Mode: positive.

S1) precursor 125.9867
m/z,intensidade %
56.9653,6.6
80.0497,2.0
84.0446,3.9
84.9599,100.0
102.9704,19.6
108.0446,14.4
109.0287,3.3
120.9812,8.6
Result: Reads as calcium adduct ion (CaC3H4NO2+). Retention 158 s.

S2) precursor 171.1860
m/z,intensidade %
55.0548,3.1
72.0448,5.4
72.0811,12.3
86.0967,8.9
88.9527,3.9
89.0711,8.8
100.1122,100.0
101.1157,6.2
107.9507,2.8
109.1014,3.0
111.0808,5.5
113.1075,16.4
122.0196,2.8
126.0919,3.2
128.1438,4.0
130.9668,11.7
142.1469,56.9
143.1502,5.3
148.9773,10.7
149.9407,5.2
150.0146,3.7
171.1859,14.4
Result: Ion C10H23N2+, likely [M+H]+ of C10H22N2; structure open. Retention 159 s.
Candidates for C10H22N2 [M+H]+, with the chance of each: N,N,N',N'-tetraethylethene-1,2-diamine, CCN(C=CN(CC)CC)CC: 0.17 | not listed: 0.83
Assigned peaks: 72.0811 C4H10N+ (C6H13N lost) | 86.0967 C5H12N+ (C5H11N lost) | 100.1122 C6H14N+ (C4H9N lost) | 113.1075 C6H13N2+ (C4H10 lost) | 128.1438 C8H18N+ (C2H5N lost) | 171.1859 C10H23N2+ precursor

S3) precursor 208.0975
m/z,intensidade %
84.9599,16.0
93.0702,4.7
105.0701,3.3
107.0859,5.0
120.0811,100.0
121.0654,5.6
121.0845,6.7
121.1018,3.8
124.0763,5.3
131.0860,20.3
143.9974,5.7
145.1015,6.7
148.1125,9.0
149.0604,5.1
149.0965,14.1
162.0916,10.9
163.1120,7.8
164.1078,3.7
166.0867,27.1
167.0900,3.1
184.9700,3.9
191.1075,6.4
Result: Tentatively N-acetylphenylalanine, CC(=O)NC(Cc1ccccc1)C(=O)O (C11H13NO3, [M+H]+). Retention 159 s.
Candidates for C11H13NO3 [M+H]+, with the chance of each: N-acetylphenylalanine, CC(=O)NC(Cc1ccccc1)C(=O)O: 0.58 | not listed: 0.42
Assigned peaks: 93.0702 C7H9+ | 107.0859 C8H11+ | 120.0811 C8H10N+ (C3H4O3 lost) | 121.0654 C8H9O+ (C3H5NO2 lost) | 124.0763 C7H10NO+ (C4H4O2 lost) | 131.0860 C10H11+ (CH3NO3 lost) | 149.0604 C9H9O2+ (C2H5NO lost) | 149.0965 C10H13O+ (CHNO2 lost) | 162.0916 C10H12NO+ (CH2O2 lost) | 166.0867 C9H12NO2+ (C2H2O lost)

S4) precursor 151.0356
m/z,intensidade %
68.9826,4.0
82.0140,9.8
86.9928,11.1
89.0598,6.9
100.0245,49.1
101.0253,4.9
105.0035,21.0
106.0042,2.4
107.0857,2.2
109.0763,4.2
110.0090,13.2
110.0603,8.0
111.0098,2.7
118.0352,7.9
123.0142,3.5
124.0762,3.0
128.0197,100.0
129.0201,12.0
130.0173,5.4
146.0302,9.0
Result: Reads as magnesium adduct ion (MgC5H7N2O2+). Retention 164 s.

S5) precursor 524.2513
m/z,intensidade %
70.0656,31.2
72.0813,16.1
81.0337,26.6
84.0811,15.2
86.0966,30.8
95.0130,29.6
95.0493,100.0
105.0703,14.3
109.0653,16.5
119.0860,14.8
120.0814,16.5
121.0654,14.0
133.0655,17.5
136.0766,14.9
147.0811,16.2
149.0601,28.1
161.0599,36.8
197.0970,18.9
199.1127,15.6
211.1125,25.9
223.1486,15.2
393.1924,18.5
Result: Tentative formulas, best first: C26H38NO10+ (100% of fragment height). By mass alone: 136.0766 C8H10NO+, 121.0654 C8H9O+, 120.0814 C8H10N+, 119.0860 C9H11+, 109.0653 C7H9O+, 105.0703 C8H9+, 95.0493 C6H7O+, 95.0130 C5H3O2+, 86.0966 C5H12N+, 84.0811 C5H10N+, 81.0337 C5H5O+, 72.0813 C4H10N+, 70.0656 C4H8N+. Often a marker: 120.0814 (phenylalanine immonium), 86.0966 (leucine or isoleucine immonium), 84.0811 (lysine or pipecolate immonium); isomers are possible. Retention 164 s.

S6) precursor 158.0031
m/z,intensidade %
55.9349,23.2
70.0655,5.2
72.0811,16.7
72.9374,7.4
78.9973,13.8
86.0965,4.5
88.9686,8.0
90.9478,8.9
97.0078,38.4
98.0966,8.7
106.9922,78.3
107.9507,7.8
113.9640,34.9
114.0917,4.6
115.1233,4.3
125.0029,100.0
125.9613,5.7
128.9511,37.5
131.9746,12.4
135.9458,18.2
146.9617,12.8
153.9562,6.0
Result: No confident match or formula. Retention 168 s.

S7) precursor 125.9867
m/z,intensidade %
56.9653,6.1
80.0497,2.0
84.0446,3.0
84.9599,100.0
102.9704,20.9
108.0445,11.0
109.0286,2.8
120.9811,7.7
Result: Reads as calcium adduct ion (CaC3H4NO2+). Retention 169 s.

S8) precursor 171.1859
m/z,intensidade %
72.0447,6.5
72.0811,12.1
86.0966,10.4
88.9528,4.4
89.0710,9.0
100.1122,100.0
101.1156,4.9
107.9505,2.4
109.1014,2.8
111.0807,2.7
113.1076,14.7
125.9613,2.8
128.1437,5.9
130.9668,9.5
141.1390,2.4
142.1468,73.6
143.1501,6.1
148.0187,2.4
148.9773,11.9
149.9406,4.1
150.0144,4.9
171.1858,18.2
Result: Ion C10H23N2+, likely [M+H]+ of C10H22N2; structure open. Retention 170 s.
Candidates for C10H22N2 [M+H]+, with the chance of each: N,N,N',N'-tetraethylethene-1,2-diamine, CCN(C=CN(CC)CC)CC: 0.17 | not listed: 0.83
Assigned peaks: 72.0811 C4H10N+ (C6H13N lost) | 86.0966 C5H12N+ (C5H11N lost) | 100.1122 C6H14N+ (C4H9N lost) | 113.1076 C6H13N2+ (C4H10 lost) | 128.1437 C8H18N+ (C2H5N lost) | 171.1858 C10H23N2+ precursor

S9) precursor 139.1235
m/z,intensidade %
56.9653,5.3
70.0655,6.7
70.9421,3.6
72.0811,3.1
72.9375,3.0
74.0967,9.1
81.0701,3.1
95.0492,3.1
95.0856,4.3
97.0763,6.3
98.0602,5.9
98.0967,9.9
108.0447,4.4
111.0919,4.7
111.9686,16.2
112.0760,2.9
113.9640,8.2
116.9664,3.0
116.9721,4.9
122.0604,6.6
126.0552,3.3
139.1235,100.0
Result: Best ion formula, uncertain: C8H15N2+. This scan alone may not settle the call. Retention 172 s.

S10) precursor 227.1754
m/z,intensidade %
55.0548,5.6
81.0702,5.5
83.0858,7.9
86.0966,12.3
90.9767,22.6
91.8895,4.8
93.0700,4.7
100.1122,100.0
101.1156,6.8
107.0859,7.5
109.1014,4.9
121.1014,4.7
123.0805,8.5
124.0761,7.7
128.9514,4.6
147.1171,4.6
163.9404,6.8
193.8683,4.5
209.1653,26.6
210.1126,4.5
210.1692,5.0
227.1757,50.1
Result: Ion C12H23N2O2+, likely [M+H]+ of C12H22N2O2; structure open. Retention 172 s.
Assigned peaks: 55.0548 C4H7+ | 81.0702 C6H9+ | 83.0858 C6H11+ | 86.0966 C5H12N+ | 93.0700 C7H9+ | 100.1122 C6H14N+ | 107.0859 C8H11+ | 109.1014 C8H13+ | 121.1014 C9H13+ | 123.0805 C8H11O+ | 124.0761 C7H10NO+ | 147.1171 C11H15+ (CH8N2O2 lost) | 209.1653 C12H21N2O+ (H2O lost) | 227.1757 C12H23N2O2+ precursor

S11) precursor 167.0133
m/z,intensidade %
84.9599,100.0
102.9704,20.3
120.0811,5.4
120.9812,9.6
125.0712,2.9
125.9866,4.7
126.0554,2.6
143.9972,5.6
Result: Likely inorganic or metal-containing ion. Retention 173 s.

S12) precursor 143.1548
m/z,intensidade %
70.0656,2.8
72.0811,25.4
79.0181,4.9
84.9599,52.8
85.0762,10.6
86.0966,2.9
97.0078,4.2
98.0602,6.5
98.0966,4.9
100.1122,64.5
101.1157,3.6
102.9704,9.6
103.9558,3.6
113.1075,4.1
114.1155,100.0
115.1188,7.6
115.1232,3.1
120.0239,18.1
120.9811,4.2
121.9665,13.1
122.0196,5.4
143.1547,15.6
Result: Ion C8H19N2+, likely [M+H]+ of C8H18N2; structure open. Retention 173 s.
Assigned peaks: 72.0811 C4H10N+ (C4H9N lost) | 85.0762 C4H9N2+ (C4H10 lost) | 98.0966 C6H12N+ (C2H7N lost) | 100.1122 C6H14N+ (C2H5N lost) | 113.1075 C6H13N2+ (C2H6 lost) | 143.1547 C8H19N2+ precursor

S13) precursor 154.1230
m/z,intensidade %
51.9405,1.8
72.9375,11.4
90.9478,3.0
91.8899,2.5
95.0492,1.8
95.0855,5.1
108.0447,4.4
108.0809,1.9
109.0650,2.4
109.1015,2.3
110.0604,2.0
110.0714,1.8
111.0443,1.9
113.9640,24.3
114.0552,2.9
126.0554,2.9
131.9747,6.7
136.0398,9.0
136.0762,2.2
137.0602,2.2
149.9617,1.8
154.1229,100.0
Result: Best ion formula, uncertain: C9H16NO+. This scan alone may not settle the call. Retention 176 s.

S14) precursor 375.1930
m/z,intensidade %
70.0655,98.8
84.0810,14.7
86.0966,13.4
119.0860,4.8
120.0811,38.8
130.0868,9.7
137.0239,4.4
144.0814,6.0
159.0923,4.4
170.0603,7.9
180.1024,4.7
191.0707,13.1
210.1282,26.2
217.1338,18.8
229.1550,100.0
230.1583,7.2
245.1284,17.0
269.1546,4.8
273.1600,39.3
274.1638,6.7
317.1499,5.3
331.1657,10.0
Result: Tentative formulas, best first: C20H27N2O5+ (94% of fragment height). By mass alone: 144.0814 C10H10N+, 130.0868 C6H12NO2+, 120.0811 C8H10N+, 86.0966 C5H12N+, 84.0810 C5H10N+, 70.0655 C4H8N+. Often a marker: 120.0811 (phenylalanine immonium), 70.0655 (proline immonium); isomers are possible. Retention 177 s.

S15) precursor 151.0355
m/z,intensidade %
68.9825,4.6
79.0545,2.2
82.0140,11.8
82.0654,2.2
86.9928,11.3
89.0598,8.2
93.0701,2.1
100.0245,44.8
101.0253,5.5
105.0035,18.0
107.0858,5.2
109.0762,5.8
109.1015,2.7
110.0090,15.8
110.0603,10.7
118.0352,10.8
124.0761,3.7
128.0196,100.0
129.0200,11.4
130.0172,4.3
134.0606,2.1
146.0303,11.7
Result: Reads as magnesium adduct ion (MgC5H7N2O2+). Retention 177 s.

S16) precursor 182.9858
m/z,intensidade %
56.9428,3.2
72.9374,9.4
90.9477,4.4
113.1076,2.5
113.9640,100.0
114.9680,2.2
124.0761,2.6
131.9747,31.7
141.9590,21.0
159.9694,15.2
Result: Likely inorganic or metal-containing ion. Retention 179 s.

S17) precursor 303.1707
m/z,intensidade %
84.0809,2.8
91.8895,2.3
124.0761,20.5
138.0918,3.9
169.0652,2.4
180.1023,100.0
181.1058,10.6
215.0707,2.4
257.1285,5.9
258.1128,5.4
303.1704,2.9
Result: Best ion formula, uncertain: C17H23N2O3+. Retention 182 s.
Assigned peaks: 124.0761 C7H10NO+ | 180.1023 C10H14NO2+ | 257.1285 C15H17N2O2+ (C2H6O lost) | 258.1128 C15H16NO3+ (C2H7N lost) | 303.1704 C17H23N2O3+ precursor

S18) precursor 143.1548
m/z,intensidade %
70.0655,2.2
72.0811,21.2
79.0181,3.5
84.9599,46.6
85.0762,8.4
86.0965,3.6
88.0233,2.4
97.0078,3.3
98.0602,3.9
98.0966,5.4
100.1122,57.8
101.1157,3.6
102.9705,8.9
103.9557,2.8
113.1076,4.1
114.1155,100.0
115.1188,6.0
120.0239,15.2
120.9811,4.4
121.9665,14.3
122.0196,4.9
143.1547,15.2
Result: Ion C8H19N2+, likely [M+H]+ of C8H18N2; structure open. Retention 184 s.
Assigned peaks: 72.0811 C4H10N+ (C4H9N lost) | 85.0762 C4H9N2+ (C4H10 lost) | 98.0966 C6H12N+ (C2H7N lost) | 100.1122 C6H14N+ (C2H5N lost) | 113.1076 C6H13N2+ (C2H6 lost) | 143.1547 C8H19N2+ precursor

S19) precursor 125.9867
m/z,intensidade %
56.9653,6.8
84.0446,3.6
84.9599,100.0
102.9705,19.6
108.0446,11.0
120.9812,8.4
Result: Reads as calcium adduct ion (CaC3H4NO2+). Retention 185 s.

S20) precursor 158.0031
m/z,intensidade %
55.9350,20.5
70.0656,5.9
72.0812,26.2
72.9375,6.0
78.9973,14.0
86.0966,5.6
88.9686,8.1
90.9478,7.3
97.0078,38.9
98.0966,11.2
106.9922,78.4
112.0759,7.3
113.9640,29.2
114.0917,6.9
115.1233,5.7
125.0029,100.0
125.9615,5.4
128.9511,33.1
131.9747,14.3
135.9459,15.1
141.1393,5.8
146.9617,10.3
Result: Unassigned. Retention 187 s.

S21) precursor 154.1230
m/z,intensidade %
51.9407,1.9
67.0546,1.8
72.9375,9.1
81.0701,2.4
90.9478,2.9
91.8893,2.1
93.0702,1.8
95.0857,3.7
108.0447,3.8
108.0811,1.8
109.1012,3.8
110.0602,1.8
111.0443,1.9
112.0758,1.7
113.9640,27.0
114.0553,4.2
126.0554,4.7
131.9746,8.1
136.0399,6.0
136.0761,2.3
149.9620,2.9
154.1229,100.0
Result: Best ion formula, uncertain: C9H16NO+. This scan alone may not settle the call. Retention 187 s.

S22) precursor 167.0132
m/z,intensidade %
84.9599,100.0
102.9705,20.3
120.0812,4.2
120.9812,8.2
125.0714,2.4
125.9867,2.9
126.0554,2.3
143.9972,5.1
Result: Likely inorganic or metal-containing ion. Retention 188 s.

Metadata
Species: Homo sapiens
Acquired on: Q Exactive
Preparation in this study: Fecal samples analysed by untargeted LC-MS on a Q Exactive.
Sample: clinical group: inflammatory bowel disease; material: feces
Dataset: IBD Stool Samples Metabolomics
Keywords: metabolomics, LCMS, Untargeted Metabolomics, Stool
